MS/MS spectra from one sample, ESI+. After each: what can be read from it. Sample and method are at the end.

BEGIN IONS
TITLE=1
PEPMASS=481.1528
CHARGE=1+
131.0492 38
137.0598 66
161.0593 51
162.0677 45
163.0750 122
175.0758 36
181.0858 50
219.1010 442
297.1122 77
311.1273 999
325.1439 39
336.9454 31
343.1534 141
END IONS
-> Candidate ion formulas, none certain: C23H29O9S+ 0.66; C25H26N2O6P+ 0.18. Top candidate: [M+H]+ of C23H28O9S. If C23H29O9S+: main product ions: 343.1534 C20H23O5+, 311.1273 C19H19O4+, 297.1122 C18H17O4+, 219.1010 C13H15O3+, 181.0858 C10H13O3+, 163.0750 C10H11O2+, 161.0593 C10H9O2+, 137.0598 C8H9O2+. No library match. Observed at 4.3 min.

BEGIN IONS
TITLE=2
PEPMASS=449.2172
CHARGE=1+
167.0700 30
177.0908 373 C11H13O2+
193.0854 194 C11H13O3+
195.1013 39
207.0649 999 C11H11O4+
221.1170 78 C13H17O3+
267.1230 82 C14H19O5+
336.9236 47
336.9586 49
END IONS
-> Best ion formula, uncertain: C24H33O8+. Observed at 4.5 min.

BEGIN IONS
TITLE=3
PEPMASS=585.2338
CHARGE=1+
151.0388 171 C8H7O3+
153.0544 134 C8H9O3+
253.1227 32
299.1273 68 C18H19O4+
309.1116 36
313.1062 43 C18H17O5+
313.1448 30
327.1220 373 C19H19O5+
328.1313 37
337.0627 68
337.1054 72
359.1482 999 C20H23O6+
371.1515 53
481.9101 32
END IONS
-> Likely formula C31H36O11 ([M+H]+, ion C31H37O11+). Observed at 5.8 min.

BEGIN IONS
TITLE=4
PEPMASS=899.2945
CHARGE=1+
205.0467 122 C9H10NaO4+
266.0757 150 C11H15NaO6+•
267.0830 33
461.1408 999
END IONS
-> Likely formula C21H26O10 ([2M+Na]+, ion C42H52NaO20+). Another ion of the same compound would help confirm this. Observed at 4.1 min.

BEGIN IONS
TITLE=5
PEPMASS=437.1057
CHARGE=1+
151.0381 21
185.0418 53 C6H10NaO5+
223.0601 44 C11H11O5+
259.0225 33 C11H8NaO6+
274.0441 24 C12H11NaO6+•
275.0521 102 C12H12NaO6+
387.3047 22
396.2064 182
422.9676 18
437.1050 999 C18H22NaO11+ (precursor)
END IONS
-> Best ion formula, uncertain: C18H22NaO11+. Observed at 4.8 min.

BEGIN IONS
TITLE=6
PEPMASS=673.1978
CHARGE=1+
139.0390 237 C7H7O3+
151.0388 52 C8H7O3+
169.0494 411 C8H9O4+
175.9284 43
181.0493 999 C9H9O4+
336.8870 60
336.9207 87
END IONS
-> Best ion formula, uncertain: C29H37O18+. Observed at 4.2 min.

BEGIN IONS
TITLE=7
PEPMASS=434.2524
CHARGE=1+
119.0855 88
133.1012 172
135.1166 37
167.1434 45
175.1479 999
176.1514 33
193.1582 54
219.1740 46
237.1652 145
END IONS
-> By mass alone: 133.1012 C10H13+, 119.0855 C9H11+. Candidate ion formulas, none certain: C24H36NO6+ 0.33. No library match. Observed at 5.1 min.

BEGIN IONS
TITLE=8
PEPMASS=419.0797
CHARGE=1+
126.9695 27 CH3O5S+
127.0387 26 C6H7O3+
146.9016 32
171.0439 93 C11H7O2+
189.0542 184 C11H9O3+
201.2267 27
223.0755 36 C15H11O2+
227.0157 70 C13H7O2S+
255.8940 28
257.1532 342
259.0605 87 C14H11O5+
261.0205 133
263.0546 98 C13H11O6+
264.0787 137 C17H12O3+•
265.0847 69
271.0048 38
279.0316 90 C13H11O5S+
281.0807 52 C17H13O4+
283.0974 44 C17H15O4+
289.0173 45 C14H9O5S+
319.0409 48
321.0747 34 C19H13O5+ loss of CH6O3S
325.0387 38 C14H13O7S+ loss of C6H6O
339.0856 71 C19H15O6+ loss of CH4O2S
351.0890 33
355.0629 76 C19H15O5S+ loss of CH2O2 + H2O
357.8327 31
373.0751 38 C19H17O6S+ loss of CH2O2
383.0582 115 C20H15O6S+ loss of 2 H2O
401.0675 239 C20H17O7S+ loss of H2O
419.0787 999 C20H19O8S+ (precursor)
END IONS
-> Best ion formula, uncertain: C20H19O8S+. Observed at 4.3 min.

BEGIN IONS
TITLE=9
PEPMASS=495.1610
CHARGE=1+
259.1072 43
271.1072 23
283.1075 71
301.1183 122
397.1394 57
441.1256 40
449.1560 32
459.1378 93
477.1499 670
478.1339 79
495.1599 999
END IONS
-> Mass differences fit NH3 to 478.1339, H2O to 477.1499. Formula: undetermined. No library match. Observed at 3.7 min.

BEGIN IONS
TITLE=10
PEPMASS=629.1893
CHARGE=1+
52.9284 56
158.0215 67 C6H6O5+•
307.1003 300 C10H20NaO9+
336.9757 108
337.0091 141
337.0506 73
337.1275 67
345.0803 86
439.1444 219
497.3850 76
629.1881 999 C22H38NaO19+ (precursor)
END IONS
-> Best ion formula, uncertain: C22H38NaO19+. Observed at 1.9 min.
Structure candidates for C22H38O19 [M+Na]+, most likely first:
- COC1C(C(=O)O)OC(OC2C(OC3COC(OC(CO)C(O)C(O)CO)C(O)C3O)OCC(O)C2O)C(O)C1O (35%)
- none of these (65%)

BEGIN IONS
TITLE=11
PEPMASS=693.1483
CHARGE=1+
70.9611 34
72.8896 38
106.1099 49
112.0331 35
141.0494 41
152.9281 42
169.0497 105 C8H9O4+
184.9592 41
185.0587 34
187.0386 103 C11H7O3+
265.0850 157 C17H13O3+
279.8111 44
283.0959 68 C17H15O4+
313.0699 999
331.0795 468 C21H15O2S+
337.1362 83
337.1763 120
339.0864 62 C19H15O6+
357.1014 67
409.9607 52
427.3376 89
433.1280 678
451.1371 79
END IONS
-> Best ion formula, uncertain: C31H33O16S+. Observed at 6.4 min.

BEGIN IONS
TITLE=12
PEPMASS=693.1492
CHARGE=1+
82.8925 35
143.9172 40
163.9193 34
169.0498 72 C8H9O4+
187.0391 168 C11H7O3+
225.1848 40
256.1143 40
265.0847 76
270.2973 38
271.0617 53 C15H11O5+
283.0961 45 C17H15O4+
303.7267 40
313.0700 999
331.0802 448
337.1212 96 C24H17O2+
337.1618 69 C22H25OS+
357.0958 60
427.3604 43
433.1266 374
434.1390 46
451.1403 64
492.3203 40
622.0580 48
END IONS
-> Best ion formula, uncertain: C31H33O16S+. Observed at 5.9 min.

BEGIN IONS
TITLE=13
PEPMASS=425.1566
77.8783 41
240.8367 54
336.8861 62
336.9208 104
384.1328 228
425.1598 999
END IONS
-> Best ion formula, uncertain: C19H30KO8+. Another ion of the same compound would help confirm this. Observed at 3.9 min.

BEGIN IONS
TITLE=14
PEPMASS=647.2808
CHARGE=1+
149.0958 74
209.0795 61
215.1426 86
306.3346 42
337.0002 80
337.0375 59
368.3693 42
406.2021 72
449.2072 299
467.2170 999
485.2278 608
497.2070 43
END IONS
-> Mass differences fit C6H10O5 to 485.2278, C6H12O6 to 467.2170. Candidate ion formulas, none certain: C32H43N2O12+ 0.20. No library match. Observed at 5.1 min.

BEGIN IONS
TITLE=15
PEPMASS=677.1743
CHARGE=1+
63.9198 50
74.9275 55
89.1068 59
102.9689 64
127.0386 173 C6H7O3+
167.0700 481 C9H11O3+
177.0543 74 C10H9O3+
181.0494 404 C9H9O4+
187.0745 123
195.0645 79 C10H11O4+
198.8830 70
209.0807 189 C11H13O4+
225.0745 95 C15H13S+
233.0804 496 C13H13O4+
235.0956 88 C13H15O4+
263.0911 519 C14H15O5+
271.0923 67
387.1442 211 C21H23O7+
399.1408 209 C26H23O2S+
403.1372 108
417.1530 999
579.2067 229 C28H35O13+ loss of H2O4S
END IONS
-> Likely formula C28H36O17S ([M+H]+, ion C28H37O17S+). Likely class: Lignan glycosides. Observed at 4.5 min.

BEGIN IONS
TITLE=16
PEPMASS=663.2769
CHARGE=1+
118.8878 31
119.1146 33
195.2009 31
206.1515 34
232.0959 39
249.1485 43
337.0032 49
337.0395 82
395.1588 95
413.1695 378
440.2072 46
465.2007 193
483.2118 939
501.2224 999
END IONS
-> Mass differences fit C6H10O5 to 501.2224, C6H12O6 to 483.2118. Formula: undetermined. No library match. Observed at 5.4 min.

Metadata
Organism: Aloiampelos ciliaris
Instrument: Orbitrap Fusion
Material: stem
Setting: botanical garden, adult live plants
Title: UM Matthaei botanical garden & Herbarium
